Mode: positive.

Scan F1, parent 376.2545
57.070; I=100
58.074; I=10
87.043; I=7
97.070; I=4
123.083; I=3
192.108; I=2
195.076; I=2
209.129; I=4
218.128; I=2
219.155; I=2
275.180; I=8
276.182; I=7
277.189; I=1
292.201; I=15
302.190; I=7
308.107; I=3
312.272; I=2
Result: [M+H]+ of C21H33N3O3; best candidate, uncertain: CC(C)(C)C(=O)Nc1cc(NC(=O)C(C)(C)C)cc(NC(=O)C(C)(C)C)c1. This scan alone may not settle the call. RT = 2.1 min.
Structure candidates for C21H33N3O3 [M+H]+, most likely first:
  CC(C)(C)C(=O)Nc1cc(NC(=O)C(C)(C)C)cc(NC(=O)C(C)(C)C)c1 57%
  not listed 43%
Fragment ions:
  292.201 C16H26N3O2+
  87.043 C4H7O2+
  57.070 C4H9+

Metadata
Source: Antarctic bacteria
MS platform: Agilent QTOF
Treatment: sodium nitroprusside (SNP)
Project: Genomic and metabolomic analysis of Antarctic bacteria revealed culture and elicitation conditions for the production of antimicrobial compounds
